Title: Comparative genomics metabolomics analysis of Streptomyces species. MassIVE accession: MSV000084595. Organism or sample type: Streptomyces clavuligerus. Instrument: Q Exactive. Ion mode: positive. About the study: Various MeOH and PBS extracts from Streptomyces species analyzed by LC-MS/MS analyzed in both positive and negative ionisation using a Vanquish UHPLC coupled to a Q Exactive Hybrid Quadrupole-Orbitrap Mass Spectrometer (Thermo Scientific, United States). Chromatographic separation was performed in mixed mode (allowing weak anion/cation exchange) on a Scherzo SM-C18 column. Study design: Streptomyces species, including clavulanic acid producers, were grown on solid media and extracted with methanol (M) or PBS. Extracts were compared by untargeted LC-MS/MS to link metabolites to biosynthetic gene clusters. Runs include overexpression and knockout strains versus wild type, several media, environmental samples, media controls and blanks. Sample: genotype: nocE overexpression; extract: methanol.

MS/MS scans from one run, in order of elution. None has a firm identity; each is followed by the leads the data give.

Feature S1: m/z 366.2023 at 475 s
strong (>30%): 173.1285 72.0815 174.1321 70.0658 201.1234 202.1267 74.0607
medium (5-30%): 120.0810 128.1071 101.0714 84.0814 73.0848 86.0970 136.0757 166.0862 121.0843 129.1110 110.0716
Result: Tentatively Thr-Val-Phe, CC(C)C(NC(=O)C(N)C(C)O)C(=O)NC(Cc1ccccc1)C(=O)O or a related isomer (C18H27N3O5, [M+H]+).
Fragment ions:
- 70.0658 = C4H8N+
- 72.0815 = C4H10N+
- 74.0607 = C3H8NO+
- 84.0814 = C5H10N+
- 86.0970 = C5H12N+
- 101.0714 = C4H9N2O+
- 110.0716 = C5H8N3+
- 120.0810 = C8H10N+
- 128.1071 = C7H14NO+
- 136.0757 = C8H10NO+
- 166.0862 = C9H12NO2+
- 173.1285 = C8H17N2O2+
- 201.1234 = C9H17N2O3+

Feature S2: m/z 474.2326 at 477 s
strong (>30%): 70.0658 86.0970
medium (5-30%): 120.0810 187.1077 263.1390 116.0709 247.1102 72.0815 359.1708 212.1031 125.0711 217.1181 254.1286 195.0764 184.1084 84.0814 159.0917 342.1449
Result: Small ions: 159.0917 C10H11N2+, 125.0711 C6H9N2O+, 120.0810 C8H10N+, 116.0709 C5H10NO2+, 86.0970 C5H12N+, 84.0814 C5H10N+. Possible markers: 120.0810 (phenylalanine immonium), 86.0970 (leucine or isoleucine immonium).

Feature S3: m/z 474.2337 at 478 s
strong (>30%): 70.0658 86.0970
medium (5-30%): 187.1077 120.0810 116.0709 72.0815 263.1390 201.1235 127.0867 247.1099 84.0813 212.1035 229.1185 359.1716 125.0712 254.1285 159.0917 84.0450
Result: Small ions: 159.0917 C10H11N2+, 127.0867 C6H11N2O+, 125.0712 C6H9N2O+, 120.0810 C8H10N+, 116.0709 C5H10NO2+, 86.0970 C5H12N+, 84.0813 C5H10N+, 84.0450 C4H6NO+. Possible markers: 120.0810 (phenylalanine immonium), 86.0970 (leucine or isoleucine immonium).

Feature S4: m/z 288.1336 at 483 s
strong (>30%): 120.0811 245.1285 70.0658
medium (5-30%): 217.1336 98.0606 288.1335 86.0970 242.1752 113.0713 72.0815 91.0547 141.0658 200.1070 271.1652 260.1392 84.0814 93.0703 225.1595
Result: Ion formula probably C15H18N3O3+.
Fragment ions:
- 70.0658 = C4H8N+
- 72.0815 = C4H10N+
- 84.0814 = C5H10N+
- 86.0970 = C5H12N+
- 91.0547 = C7H7+
- 93.0703 = C7H9+
- 98.0606 = C5H8NO+
- 113.0713 = C5H9N2O+
- 120.0811 = C8H10N+
- 141.0658 = C6H9N2O2+
- 200.1070 = C13H14NO+
- 217.1336 = C13H17N2O+
- 245.1285 = C14H17N2O2+
- 260.1392 = C14H18N3O2+
- 288.1335 = C15H18N3O3+ (precursor)

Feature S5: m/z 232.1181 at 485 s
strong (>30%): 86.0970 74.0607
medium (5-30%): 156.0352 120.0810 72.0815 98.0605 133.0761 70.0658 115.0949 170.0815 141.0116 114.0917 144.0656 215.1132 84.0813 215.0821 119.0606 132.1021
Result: Ion formula probably C10H18NO5+. Class: Carboxylic acids and derivatives.
Fragment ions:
- 70.0658 = C4H8N+
- 72.0815 = C4H10N+
- 74.0607 = C3H8NO+
- 84.0813 = C5H10N+
- 86.0970 = C5H12N+
- 98.0605 = C5H8NO+
- 114.0917 = C6H12NO+
- 120.0810 = C8H10N+
- 132.1021 = C6H14NO2+
- 144.0656 = C6H10NO3+
- 170.0815 = C8H12NO3+
Possible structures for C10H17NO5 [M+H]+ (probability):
- N-succinyl-leucine, CC(C)CC(NC(=O)CCC(=O)O)C(=O)O 0.14
- something else 0.86

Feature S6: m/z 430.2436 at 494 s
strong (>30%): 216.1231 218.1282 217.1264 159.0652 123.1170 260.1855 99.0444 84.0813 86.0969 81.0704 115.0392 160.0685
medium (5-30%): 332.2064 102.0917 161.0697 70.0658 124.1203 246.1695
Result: Ion formula probably C21H36NO8+.
Fragment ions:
- 70.0658 = C4H8N+
- 81.0704 = C6H9+
- 84.0813 = C5H10N+
- 86.0969 = C5H12N+
- 99.0444 = C5H7O2+
- 102.0917 = C5H12NO+
- 115.0392 = C5H7O3+
- 123.1170 = C9H15+
- 159.0652 = C7H11O4+
- 216.1231 = C10H18NO4+
- 246.1695 = C12H24NO4+
- 260.1855 = C13H26NO4+
- 332.2064 = C16H30NO6+

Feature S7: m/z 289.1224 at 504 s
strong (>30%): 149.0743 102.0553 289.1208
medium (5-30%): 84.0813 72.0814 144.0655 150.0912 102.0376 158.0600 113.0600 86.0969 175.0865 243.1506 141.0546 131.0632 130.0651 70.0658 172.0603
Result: Small ions: 150.0912 C9H12NO+, 144.0655 C6H10NO3+, 141.0546 C7H9O3+, 130.0651 C9H8N+, 113.0600 C6H9O2+, 102.0553 C4H8NO2+, 86.0969 C5H12N+, 84.0813 C5H10N+. Possible markers: 86.0969 (leucine or isoleucine immonium), 84.0813 (lysine or pipecolate immonium).

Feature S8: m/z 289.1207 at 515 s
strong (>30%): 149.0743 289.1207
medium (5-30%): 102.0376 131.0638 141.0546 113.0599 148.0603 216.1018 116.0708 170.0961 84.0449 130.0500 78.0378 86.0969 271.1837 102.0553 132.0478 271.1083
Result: Candidate ion formulas, none certain: C12H21N2O4S+, score 0.72. Top candidate: [M+H]+ of C12H20N2O4S. Assuming C12H21N2O4S+: peaks explained: 149.0743 C5H13N2OS+, 148.0603 C5H10NO4+, 141.0546 C7H9O3+, 132.0478 C5H10NOS+, 131.0638 C5H11N2S+, 130.0500 C5H8NO3+, 116.0708 C5H10NO2+, 113.0599 C6H9O2+, 102.0553 C4H8NO2+, 102.0376 C4H8NS+, 86.0969 C5H12N+, 84.0449 C4H6NO+, 78.0378 C2H8NS+.

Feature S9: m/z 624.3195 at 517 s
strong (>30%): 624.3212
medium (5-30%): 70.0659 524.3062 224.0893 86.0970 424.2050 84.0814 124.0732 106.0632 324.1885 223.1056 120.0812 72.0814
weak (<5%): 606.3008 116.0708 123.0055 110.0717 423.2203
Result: Tentatively O=C1CCC(=O)N(O)CCCCCNC(=O)CCC(=O)N(O)CCCCCOC(=O)CCC(=O)N(O)CCCCCN1 or a related isomer (C27H47N5O10, [M+Na]+).
Fragment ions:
- 70.0659 = C4H8N+
- 72.0814 = C4H10N+
- 84.0814 = C5H10N+
- 86.0970 = C5H12N+
- 106.0632 = C5H9NNa+
- 110.0717 = C5H8N3+
- 116.0708 = C5H10NO2+
- 120.0812 = C8H10N+
- 123.0055 = C4H4NaO3+
- 124.0732 = C5H11NNaO+
- 223.1056 = C9H16N2NaO3+
- 224.0893 = C9H15NNaO4+
- 324.1885 = C11H26N5O6+
- 423.2203 = C17H36NaO10+
- 524.3062 = C23H43N5NaO7+
- 624.3212 = C27H47N5NaO10+ (precursor)
Possible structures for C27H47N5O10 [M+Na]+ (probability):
- O=C1CCC(=O)N(O)CCCCCNC(=O)CCC(=O)N(O)CCCCCOC(=O)CCC(=O)N(O)CCCCCN1 0.41
- something else 0.59

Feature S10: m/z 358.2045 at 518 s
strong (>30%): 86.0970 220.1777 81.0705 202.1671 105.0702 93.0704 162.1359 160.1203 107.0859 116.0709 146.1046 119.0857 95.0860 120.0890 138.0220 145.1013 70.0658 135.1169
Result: Small ions: 145.1013 C11H13+, 135.1169 C10H15+, 119.0857 C9H11+, 116.0709 C5H10NO2+, 107.0859 C8H11+, 105.0702 C8H9+, 95.0860 C7H11+, 93.0704 C7H9+, 86.0970 C5H12N+, 81.0705 C6H9+. Possible markers: 86.0970 (leucine or isoleucine immonium).

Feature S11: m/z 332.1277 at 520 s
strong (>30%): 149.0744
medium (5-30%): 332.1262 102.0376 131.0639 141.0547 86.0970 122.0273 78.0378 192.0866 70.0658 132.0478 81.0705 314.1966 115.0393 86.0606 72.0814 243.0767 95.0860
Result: Ion formula probably C21H18NO3+. This scan alone may not settle the call. Some main peaks are unassigned, so the spectrum may be mixed.

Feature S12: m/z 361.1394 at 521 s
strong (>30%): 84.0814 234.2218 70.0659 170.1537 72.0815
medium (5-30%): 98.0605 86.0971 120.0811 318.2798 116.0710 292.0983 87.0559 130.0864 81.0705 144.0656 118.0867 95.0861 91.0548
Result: Ion formula probably C18H21N2O6+. The call may need more than this one scan.
Fragment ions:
- 70.0659 = C4H8N+
- 72.0815 = C4H10N+
- 81.0705 = C6H9+
- 84.0814 = C5H10N+
- 86.0971 = C5H12N+
- 87.0559 = C3H7N2O+
- 91.0548 = C7H7+
- 95.0861 = C7H11+
- 98.0605 = C5H8NO+
- 116.0710 = C5H10NO2+
- 118.0867 = C5H12NO2+
- 120.0811 = C8H10N+
- 130.0864 = C6H12NO2+
- 144.0656 = C6H10NO3+

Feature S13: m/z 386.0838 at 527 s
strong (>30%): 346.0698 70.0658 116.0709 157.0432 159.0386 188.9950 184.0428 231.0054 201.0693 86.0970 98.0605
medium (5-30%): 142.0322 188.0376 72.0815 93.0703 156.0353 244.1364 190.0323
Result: Small ions: 116.0709 C5H10NO2+, 98.0605 C5H8NO+, 93.0703 C7H9+, 86.0970 C5H12N+. Possible markers: 86.0970 (leucine or isoleucine immonium).

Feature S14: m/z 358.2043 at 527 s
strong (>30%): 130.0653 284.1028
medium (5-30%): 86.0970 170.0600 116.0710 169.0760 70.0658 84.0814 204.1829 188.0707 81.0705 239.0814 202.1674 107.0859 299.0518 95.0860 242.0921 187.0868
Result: Small ions: 130.0653 C9H8N+, 116.0710 C5H10NO2+, 107.0859 C8H11+, 95.0860 C7H11+, 86.0970 C5H12N+, 84.0814 C5H10N+, 81.0705 C6H9+. Possible markers: 130.0653 (indole methylene), 86.0970 (leucine or isoleucine immonium).

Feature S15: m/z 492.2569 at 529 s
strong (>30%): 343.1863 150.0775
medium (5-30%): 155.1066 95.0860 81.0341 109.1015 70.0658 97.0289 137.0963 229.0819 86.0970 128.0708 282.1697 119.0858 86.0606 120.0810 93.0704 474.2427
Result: Small ions: 155.1066 C9H15O2+, 150.0775 C6H8N5+, 137.0963 C9H13O+, 128.0708 C6H10NO2+, 120.0810 C8H10N+, 119.0858 C9H11+, 109.1015 C8H13+, 97.0289 C5H5O2+, 95.0860 C7H11+, 93.0704 C7H9+, 86.0970 C5H12N+, 86.0606 C4H8NO+, 81.0341 C5H5O+.

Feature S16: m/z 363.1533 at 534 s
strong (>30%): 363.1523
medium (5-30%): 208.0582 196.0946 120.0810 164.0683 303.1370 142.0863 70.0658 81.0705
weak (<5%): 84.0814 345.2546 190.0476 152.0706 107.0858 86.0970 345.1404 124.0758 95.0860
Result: Small ions: 152.0706 C8H10NO2+, 142.0863 C7H12NO2+, 124.0758 C7H10NO+, 120.0810 C8H10N+, 107.0858 C8H11+, 95.0860 C7H11+, 86.0970 C5H12N+, 84.0814 C5H10N+. Possible markers: 120.0810 (phenylalanine immonium), 86.0970 (leucine or isoleucine immonium), 84.0814 (lysine or pipecolate immonium).

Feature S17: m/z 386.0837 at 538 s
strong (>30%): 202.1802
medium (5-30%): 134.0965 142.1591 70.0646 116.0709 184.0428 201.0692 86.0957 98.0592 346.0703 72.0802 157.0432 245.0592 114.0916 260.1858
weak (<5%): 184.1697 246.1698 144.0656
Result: Small ions: 142.1591 C9H20N+, 134.0965 C9H12N+, 116.0709 C5H10NO2+, 114.0916 C6H12NO+.

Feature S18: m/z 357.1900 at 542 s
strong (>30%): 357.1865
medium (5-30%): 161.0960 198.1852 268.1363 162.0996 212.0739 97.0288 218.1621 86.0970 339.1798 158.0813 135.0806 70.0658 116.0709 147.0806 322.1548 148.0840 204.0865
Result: Mass differences fit H2O to 339.1798. Small ions: 158.0813 C7H12NO3+, 135.0806 C9H11O+, 116.0709 C5H10NO2+, 97.0288 C5H5O2+, 86.0970 C5H12N+. Possible markers: 86.0970 (leucine or isoleucine immonium).

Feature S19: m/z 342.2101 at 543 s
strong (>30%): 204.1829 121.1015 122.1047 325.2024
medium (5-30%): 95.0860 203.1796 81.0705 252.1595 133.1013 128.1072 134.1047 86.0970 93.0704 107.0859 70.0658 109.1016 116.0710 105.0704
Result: Small ions: 133.1013 C10H13+, 128.1072 C7H14NO+, 121.1015 C9H13+, 116.0710 C5H10NO2+, 109.1016 C8H13+, 107.0859 C8H11+, 105.0704 C8H9+, 95.0860 C7H11+, 93.0704 C7H9+, 86.0970 C5H12N+. Possible markers: 86.0970 (leucine or isoleucine immonium).

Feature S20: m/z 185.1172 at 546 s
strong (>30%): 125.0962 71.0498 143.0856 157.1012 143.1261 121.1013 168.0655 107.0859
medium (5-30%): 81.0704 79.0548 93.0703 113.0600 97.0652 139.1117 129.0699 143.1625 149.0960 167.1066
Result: Mass differences fit 2 H2O to 149.0960, CH2O2 to 139.1117, C2H4O2 to 125.0962, CH2O2 + H2O to 121.1013. Small ions: 139.1117 C9H15O+, 125.0962 C8H13O+, 121.1013 C9H13+, 113.0600 C6H9O2+, 107.0859 C8H11+, 97.0652 C6H9O+, 93.0703 C7H9+, 81.0704 C6H9+, 79.0548 C6H7+.

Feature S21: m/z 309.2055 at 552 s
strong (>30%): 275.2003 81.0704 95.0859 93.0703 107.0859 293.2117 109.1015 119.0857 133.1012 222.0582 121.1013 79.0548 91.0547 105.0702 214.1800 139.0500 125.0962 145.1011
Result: Small ions: 145.1011 C11H13+, 133.1012 C10H13+, 125.0962 C8H13O+, 121.1013 C9H13+, 119.0857 C9H11+, 109.1015 C8H13+, 107.0859 C8H11+, 105.0702 C8H9+, 95.0859 C7H11+, 93.0703 C7H9+, 91.0547 C7H7+, 81.0704 C6H9+, 79.0548 C6H7+. Possible markers: 91.0547 (benzyl or tropylium).

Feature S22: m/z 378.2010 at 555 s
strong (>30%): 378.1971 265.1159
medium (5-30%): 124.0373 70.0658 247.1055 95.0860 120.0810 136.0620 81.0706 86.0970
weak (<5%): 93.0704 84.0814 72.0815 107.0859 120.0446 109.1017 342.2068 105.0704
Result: Small ions: 136.0620 C5H6N5+, 120.0810 C8H10N+, 109.1017 C8H13+, 107.0859 C8H11+, 105.0704 C8H9+, 95.0860 C7H11+, 93.0704 C7H9+, 86.0970 C5H12N+, 84.0814 C5H10N+.

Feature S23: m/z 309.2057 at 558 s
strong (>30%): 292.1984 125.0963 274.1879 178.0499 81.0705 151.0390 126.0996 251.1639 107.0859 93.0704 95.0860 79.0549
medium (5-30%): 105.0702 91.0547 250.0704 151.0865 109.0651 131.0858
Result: Small ions: 131.0858 C10H11+, 125.0963 C8H13O+, 109.0651 C7H9O+, 107.0859 C8H11+, 105.0702 C8H9+, 95.0860 C7H11+, 93.0704 C7H9+, 91.0547 C7H7+. Possible markers: 91.0547 (benzyl or tropylium).

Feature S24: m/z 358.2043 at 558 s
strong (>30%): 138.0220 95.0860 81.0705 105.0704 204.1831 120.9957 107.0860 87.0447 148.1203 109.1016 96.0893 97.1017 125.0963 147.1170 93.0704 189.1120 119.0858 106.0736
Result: Small ions: 147.1170 C11H15+, 125.0963 C8H13O+, 119.0858 C9H11+, 109.1016 C8H13+, 107.0860 C8H11+, 105.0704 C8H9+, 97.1017 C7H13+, 95.0860 C7H11+, 93.0704 C7H9+, 87.0447 C4H7O2+.

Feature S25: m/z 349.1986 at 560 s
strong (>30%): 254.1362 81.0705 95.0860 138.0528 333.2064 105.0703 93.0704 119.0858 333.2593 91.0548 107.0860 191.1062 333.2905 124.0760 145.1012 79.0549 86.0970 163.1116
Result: Small ions: 163.1116 C11H15O+, 145.1012 C11H13+, 124.0760 C7H10NO+, 119.0858 C9H11+, 107.0860 C8H11+, 105.0703 C8H9+, 95.0860 C7H11+, 93.0704 C7H9+, 91.0548 C7H7+, 86.0970 C5H12N+. Possible markers: 91.0548 (benzyl or tropylium), 86.0970 (leucine or isoleucine immonium).
